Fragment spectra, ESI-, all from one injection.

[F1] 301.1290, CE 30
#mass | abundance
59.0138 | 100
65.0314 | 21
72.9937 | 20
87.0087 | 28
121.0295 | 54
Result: Ion formula probably C14H21O7-. (p = 0.89) The spectrum may be mixed. It comes off at 1172 s.
Peak assignments: 59.0138 C2H3O2- | 72.9937 C2HO3- | 87.0087 C3H3O3- | 121.0295 C7H5O2-

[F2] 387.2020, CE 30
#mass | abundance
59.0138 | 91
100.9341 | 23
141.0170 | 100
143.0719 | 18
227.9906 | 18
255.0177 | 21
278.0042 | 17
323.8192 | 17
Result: Ion formula probably C19H31O8-. A better scan would help confirm this. Much of the strong signal is not assigned to this ion. The spectrum may be mixed. It comes off at 1172 s.

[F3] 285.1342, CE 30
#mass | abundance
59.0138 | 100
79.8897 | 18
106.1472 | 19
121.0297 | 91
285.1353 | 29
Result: Ion formula probably C14H21O6-. (p = 0.89) The spectrum may be mixed. It comes off at 1172 s.
Peak assignments: 59.0138 C2H3O2- | 121.0297 C7H5O2- | 285.1353 C14H21O6- precursor

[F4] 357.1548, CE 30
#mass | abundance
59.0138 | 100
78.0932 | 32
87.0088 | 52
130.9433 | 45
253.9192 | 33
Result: Ion formula probably C17H25O8-. (p = 0.90) The spectrum may be mixed. It comes off at 1172 s.
Peak assignments: 59.0138 C2H3O2- | 87.0088 C3H3O3-

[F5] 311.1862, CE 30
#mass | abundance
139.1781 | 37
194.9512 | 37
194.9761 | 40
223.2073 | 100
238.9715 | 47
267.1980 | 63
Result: Ion formula probably C17H27O5-. The spectrum may be mixed. It comes off at 1172 s.

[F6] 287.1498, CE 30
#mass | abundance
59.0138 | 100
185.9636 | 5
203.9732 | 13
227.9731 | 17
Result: Ion formula probably C14H23O6-. (p = 0.57) The spectrum may be mixed. It comes off at 1172 s.
Peak assignments: 59.0138 C2H3O2-

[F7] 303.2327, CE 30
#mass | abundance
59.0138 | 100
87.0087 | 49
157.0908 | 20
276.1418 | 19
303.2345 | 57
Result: Likely formula C20H32O2 ([M-H]-, ion C20H31O2-). A better scan would help confirm this. (p = 0.75) The spectrum may be mixed. It comes off at 1172 s.
Peak assignments: 59.0138 C2H3O2- | 303.2345 C20H31O2- precursor

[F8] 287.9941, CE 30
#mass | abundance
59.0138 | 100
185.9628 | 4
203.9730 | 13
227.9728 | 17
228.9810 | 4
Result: Losses from the precursor: C2H4O2 to 227.9728. Ranked ion formulas (unconfirmed): C8H8N3O5P2-, score 0.54. Top candidate: [M-H]- of C8H9N3O5P2. If C8H8N3O5P2-: peaks explained: 227.9728 C6H4N3O3P2-, 203.9730 C4H4N3O3P2-, 59.0138 C2H3O2-. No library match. It comes off at 1173 s.

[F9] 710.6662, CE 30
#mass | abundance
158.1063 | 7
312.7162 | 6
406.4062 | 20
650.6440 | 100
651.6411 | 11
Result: A weak lead: Cer 43:0;O2, C43H87NO3, [M+HCOO]-. A better scan would help confirm this. (p = 0.67). It comes off at 1173 s.
Peak assignments: 406.4062 C27H52NO- | 650.6440 C42H84NO3-

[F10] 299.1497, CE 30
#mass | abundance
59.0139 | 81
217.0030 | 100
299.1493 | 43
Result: Ion formula probably C15H23O6-. A better scan would help confirm this. The spectrum may be mixed. It comes off at 1173 s.

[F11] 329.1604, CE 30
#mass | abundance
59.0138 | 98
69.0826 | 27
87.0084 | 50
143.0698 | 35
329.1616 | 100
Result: Ion formula probably C16H25O7-. A better scan would help confirm this. (p = 0.83) The spectrum may be mixed. It comes off at 1173 s.
Peak assignments: 59.0138 C2H3O2- | 87.0084 C3H3O3- | 329.1616 C16H25O7- precursor

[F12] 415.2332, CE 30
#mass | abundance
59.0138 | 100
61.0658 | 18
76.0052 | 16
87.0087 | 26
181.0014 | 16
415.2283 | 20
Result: Ion formula probably C21H35O8-. (p = 0.87) The spectrum may be mixed. It comes off at 1174 s.
Peak assignments: 59.0138 C2H3O2- | 61.0658 C3H9O- | 87.0087 C3H3O3-

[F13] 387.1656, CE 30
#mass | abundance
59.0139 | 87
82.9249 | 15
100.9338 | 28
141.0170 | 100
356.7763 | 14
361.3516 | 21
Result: Ion formula probably C18H27O9-. A better scan would help confirm this. Much of the strong signal is not assigned to this ion. The spectrum may be mixed. It comes off at 1174 s.

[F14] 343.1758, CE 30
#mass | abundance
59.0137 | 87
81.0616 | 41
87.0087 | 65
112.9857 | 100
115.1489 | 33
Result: Ion formula probably C17H27O7-. (p = 0.64) The spectrum may be mixed. It comes off at 1174 s.
Peak assignments: 59.0137 C2H3O2- | 87.0087 C3H3O3- | 115.1489 C8H19-

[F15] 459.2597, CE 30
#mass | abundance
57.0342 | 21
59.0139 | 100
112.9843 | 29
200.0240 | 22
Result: Ion formula probably C23H39O9-. A better scan would help confirm this. (p = 0.88) The spectrum may be mixed. It comes off at 1174 s.
Peak assignments: 57.0342 C3H5O- | 59.0139 C2H3O2-

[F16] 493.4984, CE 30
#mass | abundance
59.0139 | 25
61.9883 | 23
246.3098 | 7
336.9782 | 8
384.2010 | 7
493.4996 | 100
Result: Ion formula probably C33H65O2-. The spectrum may be mixed. It comes off at 1174 s.

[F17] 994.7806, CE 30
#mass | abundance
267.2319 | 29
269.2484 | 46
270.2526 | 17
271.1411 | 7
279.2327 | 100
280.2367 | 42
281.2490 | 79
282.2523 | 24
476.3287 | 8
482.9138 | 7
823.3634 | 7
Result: Likely formula C58H110NO9P ([M-H]-, ion C58H109NO9P-). Class: Glycerophospholipids. (p = 0.94). It comes off at 1174 s.
Peak assignments: 267.2319 C17H31O2- | 269.2484 C17H33O2- | 279.2327 C18H31O2- | 281.2490 C18H33O2- | 476.3287 C28H47NO3P-
Chance of each structure for C58H110NO9P [M-H]-: CCCCCC=CCC=CCCCCCCCC(=O)OC(COC(=O)CCCCCCCCCCCCCCCC)COP(=O)(O)OCCNC(=O)CCCCCCCCCCCCCCCCC, p=0.25 | CCCCCC=CCC=CCCCCCCCC(=O)OCC(COP(=O)(O)OCCNC(=O)CCCCCCCCCCCCCCCCC)OC(=O)CCCCCCCCCCCCCCCC, p=0.11 | something else, p=0.64

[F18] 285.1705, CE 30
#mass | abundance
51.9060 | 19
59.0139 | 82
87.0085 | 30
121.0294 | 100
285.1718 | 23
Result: Ion formula probably C15H25O5-. (p = 0.89) The spectrum may be mixed. It comes off at 1174 s.
Peak assignments: 59.0139 C2H3O2- | 87.0085 C3H3O3- | 121.0294 C7H5O2- | 285.1718 C15H25O5- precursor

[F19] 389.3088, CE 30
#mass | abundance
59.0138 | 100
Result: Ranked ion formulas (unconfirmed): C22H45O3S-, score 0.49. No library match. It comes off at 1175 s.

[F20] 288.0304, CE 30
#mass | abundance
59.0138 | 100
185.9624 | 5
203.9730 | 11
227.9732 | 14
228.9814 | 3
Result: Ranked ion formulas (unconfirmed): C7H15NO7PS-, score 0.15. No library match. The spectrum may be mixed. It comes off at 1175 s.

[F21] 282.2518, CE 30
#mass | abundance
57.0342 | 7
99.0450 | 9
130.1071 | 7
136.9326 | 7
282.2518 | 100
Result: Ion formula probably C18H33O2-. What was isolated is the M+1 isotope of that ion. (p = 0.69). It comes off at 1175 s.

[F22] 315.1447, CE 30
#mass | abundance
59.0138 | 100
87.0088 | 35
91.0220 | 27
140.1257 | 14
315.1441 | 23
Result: Composition C15H23O7-; not identified further. A better scan would help confirm this. (p = 0.93). It comes off at 1175 s.
Peak assignments: 59.0138 C2H3O2- | 87.0088 C3H3O3- | 315.1441 C15H23O7- precursor

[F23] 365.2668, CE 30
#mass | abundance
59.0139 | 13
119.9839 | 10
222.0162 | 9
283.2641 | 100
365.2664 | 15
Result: Ion formula probably C20H38NaO4-. This ion alone may not settle the call. (p = 0.86). It comes off at 1175 s.
Peak assignments: 59.0139 C2H3O2- | 283.2641 C18H35O2- | 365.2664 C20H38NaO4- precursor

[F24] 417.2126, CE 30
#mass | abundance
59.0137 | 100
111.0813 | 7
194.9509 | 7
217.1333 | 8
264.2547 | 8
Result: Composition C20H33O9-; not identified further. A better scan would help confirm this. (p = 0.94) The spectrum may be mixed. It comes off at 1175 s.
Peak assignments: 59.0137 C2H3O2- | 111.0813 C7H11O-

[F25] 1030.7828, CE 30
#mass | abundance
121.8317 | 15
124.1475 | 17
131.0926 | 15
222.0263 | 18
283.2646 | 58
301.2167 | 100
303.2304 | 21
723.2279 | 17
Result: Ion formula probably C61H109NO9P-. A better scan would help confirm this. (p = 0.71). It comes off at 1175 s.
Peak assignments: 283.2646 C18H35O2- | 301.2167 C20H29O2-
Chance of each structure for C61H110NO9P [M-H]-: CCC=CCC=CCC=CCC=CCC=CCCCC(=O)OC(COC(=O)CCCCCCCCCCCCCCCCC)COP(=O)(O)OCCNC(=O)CCCCCCCCCCCCCCCCC, p=0.11 | CCC=CCC=CCC=CCC=CCC=CCCCC(=O)OCC(COP(=O)(O)OCCNC(=O)CCCCCCCCCCCCCCCCC)OC(=O)CCCCCCCCCCCCCCCCC, p=0.04 | CCC=CCC=CCC=CCC=CCC=CCCCC(=O)OCC(COP(=O)(O)OCCNC(=O)CCCCC)OC(=O)CCCCCCCCCCCCCCCCCCCCCCCCCCCCC, p=0.03 | CCC=CCC=CCC=CCC=CCC=CCCCC(=O)OCC(COP(=O)(O)OCCNC(=O)CCCCCCC)OC(=O)CCCCCCCCCCCCCCCCCCCCCCCCCCC, p=0.03 | CCC=CCC=CCC=CCC=CCC=CCCCC(=O)OCC(COP(=O)(O)OCCNC(=O)CCCCCCCCC)OC(=O)CCCCCCCCCCCCCCCCCCCCCCCCC, p=0.03 | something else, p=0.76

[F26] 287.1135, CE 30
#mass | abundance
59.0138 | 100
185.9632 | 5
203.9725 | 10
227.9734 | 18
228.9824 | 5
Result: Ranked ion formulas (unconfirmed): C13H19O7-, score 0.18. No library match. The spectrum may be mixed. It comes off at 1175 s.

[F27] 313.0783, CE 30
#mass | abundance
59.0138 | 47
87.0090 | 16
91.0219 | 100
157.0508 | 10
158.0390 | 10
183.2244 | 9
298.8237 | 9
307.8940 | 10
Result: Ranked ion formulas (unconfirmed): C11H21O6S2-, score 0.20. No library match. The spectrum may be mixed. It comes off at 1175 s.

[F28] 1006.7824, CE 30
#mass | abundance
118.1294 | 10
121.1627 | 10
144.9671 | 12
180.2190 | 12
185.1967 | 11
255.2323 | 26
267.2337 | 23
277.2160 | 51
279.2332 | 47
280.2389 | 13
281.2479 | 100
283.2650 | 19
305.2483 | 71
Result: Ion formula probably C59H109NO9P-. (p = 0.62). It comes off at 1175 s.
Peak assignments: 255.2323 C16H31O2- | 267.2337 C17H31O2- | 279.2332 C18H31O2- | 281.2479 C18H33O2- | 283.2650 C18H35O2- | 305.2483 C20H33O2-

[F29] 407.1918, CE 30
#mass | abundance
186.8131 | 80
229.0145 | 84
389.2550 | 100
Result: Ion formula probably C18H31O10-. A better scan would help confirm this. Much of the strong signal is not assigned to this ion. It comes off at 1176 s.

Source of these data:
Source: Caenorhabditis elegans
MS platform: Thermo Orbitrap ID-X Tribrid
Preparation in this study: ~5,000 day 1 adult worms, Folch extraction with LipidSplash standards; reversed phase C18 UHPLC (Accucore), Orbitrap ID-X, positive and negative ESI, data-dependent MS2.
Sample metadata: material: whole worms (day 1 adults); genotype: osm-8(dr170) ptr-23(dr180) double mutant; medium: NGM plates with OP50, 51 mM NaCl; method: negative mode lipidomics, C18; time: day 1 adult
Study: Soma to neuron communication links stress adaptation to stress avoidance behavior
